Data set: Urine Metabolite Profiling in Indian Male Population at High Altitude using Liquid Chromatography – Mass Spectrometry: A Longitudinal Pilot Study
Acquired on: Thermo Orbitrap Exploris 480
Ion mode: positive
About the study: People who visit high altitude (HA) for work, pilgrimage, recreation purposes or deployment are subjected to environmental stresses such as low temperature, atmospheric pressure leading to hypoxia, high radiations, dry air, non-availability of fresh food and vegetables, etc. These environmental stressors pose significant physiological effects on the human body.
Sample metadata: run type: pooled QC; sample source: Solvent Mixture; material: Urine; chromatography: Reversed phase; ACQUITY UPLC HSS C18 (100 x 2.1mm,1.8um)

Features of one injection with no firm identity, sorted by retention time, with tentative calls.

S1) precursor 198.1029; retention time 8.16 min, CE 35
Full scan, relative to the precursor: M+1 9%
74.096 6
77.039 9 C6H5+ phenyl
92.050 1 C6H6N+ from *c1ccc(N)cc1
93.057 17 C6H7N+•
94.061 1
95.049 12
100.076 2
105.045 8 C6H5N2+ from *N=Nc1ccccc1
112.076 1
118.065 2 C8H8N+ (C4H4N2 lost)
140.071 1
157.072 1
181.073 1
198.103 100 C12H12N3+ precursor
Result: Likely 4-Aminoazobenzene, Nc1ccc(N=Nc2ccccc2)cc1 (C12H11N3, [M+H]+). Class: Benzene and substituted derivatives.
Structure candidates for C12H11N3 [M+H]+, most likely first: 72% 4-Aminoazobenzene, Nc1ccc(N=Nc2ccccc2)cc1; 8% 1,3-Diphenyltriazene, c1ccc(N=NNc2ccccc2)cc1; 20% not listed

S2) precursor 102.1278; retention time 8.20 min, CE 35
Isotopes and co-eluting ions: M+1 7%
58.065 1 C3H8N+ (C3H8 lost)
61.040 2
74.097 2 C4H12N+ (C2H4 lost)
102.128 100 C6H16N+ precursor
Result: C6H16N+; most likely C6H15N as [M+H]+. No structure assigned. Class: Organonitrogen compounds.
Structure candidates for C6H15N [M+H]+, most likely first: 42% Triethylamine, CCN(CC)CC; 12% hexylamine, CCCCCCN; 46% not listed

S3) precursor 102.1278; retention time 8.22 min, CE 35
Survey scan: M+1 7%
61.040 2
74.096 2 C4H12N+ (C2H4 lost)
102.128 100 C6H16N+ precursor
Result: C6H16N+; most likely C6H15N as [M+H]+. No structure assigned. Class: Organonitrogen compounds. A better scan would help confirm this.
Structure candidates for C6H15N [M+H]+, most likely first: 37% Triethylamine, CCN(CC)CC; 11% hexylamine, CCCCCCN; 52% not listed

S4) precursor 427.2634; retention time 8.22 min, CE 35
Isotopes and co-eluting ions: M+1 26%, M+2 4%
71.086 8 C5H11+
81.070 6 C6H9+
83.049 29 C5H7O+
89.060 16
93.070 5 C7H9+
119.086 9 C9H11+
121.101 100 C9H13+
122.027 7 C3H8NO2S+
122.105 12
133.086 8
145.102 5 C11H13+
163.112 14 C11H15O+
219.175 32 C15H23O+
220.179 6
Result: Tentative composition C22H39N2O4S+.

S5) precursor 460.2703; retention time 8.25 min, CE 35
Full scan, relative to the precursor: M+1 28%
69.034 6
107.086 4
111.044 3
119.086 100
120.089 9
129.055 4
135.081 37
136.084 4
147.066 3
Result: Small ions: 135.081 C9H11O+, 119.086 C9H11+, 69.034 C4H5O+. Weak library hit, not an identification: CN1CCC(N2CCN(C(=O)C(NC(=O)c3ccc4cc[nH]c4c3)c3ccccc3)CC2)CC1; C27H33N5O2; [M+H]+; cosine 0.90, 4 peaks.

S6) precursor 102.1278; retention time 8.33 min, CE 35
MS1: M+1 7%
61.040 2
74.097 2 C4H12N+ (C2H4 lost)
102.128 100 C6H16N+ precursor
Result: C6H16N+; most likely C6H15N as [M+H]+. No structure assigned. Class: Organonitrogen compounds. A better scan would help confirm this.
Structure candidates for C6H15N [M+H]+, most likely first: 43% Triethylamine, CCN(CC)CC; 12% hexylamine, CCCCCCN; 45% not listed

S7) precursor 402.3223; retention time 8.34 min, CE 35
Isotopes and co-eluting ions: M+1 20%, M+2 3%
57.070 3
73.028 21 C3H5O2+
116.071 4 C5H10NO2+
160.097 4 C7H14NO3+
174.113 4 C8H16NO3+
240.269 9 C16H34N+ (C6H10O5 lost)
312.290 80 C19H38NO2+ (C3H6O3 lost)
313.293 17
330.301 11 C19H40NO3+ (C3H4O2 lost)
356.317 44 C21H42NO3+ (CH2O2 lost)
356.353 16
357.320 9
357.356 5
402.322 100 C22H44NO5+ precursor
Result: Tentative composition C22H44NO5+.

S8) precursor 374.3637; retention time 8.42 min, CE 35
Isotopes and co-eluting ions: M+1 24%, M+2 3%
73.028 6 C3H5O2+
88.076 2 C4H10NO+
116.071 1
212.237 1
284.259 9
285.263 2
302.270 2 C17H36NO3+ (C5H12 lost)
312.327 37 C20H42NO+ (C2H6O2 lost)
313.330 7
328.285 5
329.289 1
356.352 6 C22H46NO2+ (H2O lost)
357.356 1
374.363 100 C22H48NO3+ precursor
Result: [M+H]+ of C22H47NO3; a weak lead is 2-[hexadecyl-[2-(2-hydroxyethoxy)ethyl]amino]ethanol, CCCCCCCCCCCCCCCCN(CCO)CCOCCO or something close to it.
Structure candidates for C22H47NO3 [M+H]+, most likely first: 53% 2-[hexadecyl-[2-(2-hydroxyethoxy)ethyl]amino]ethanol, CCCCCCCCCCCCCCCCN(CCO)CCOCCO; 47% not listed
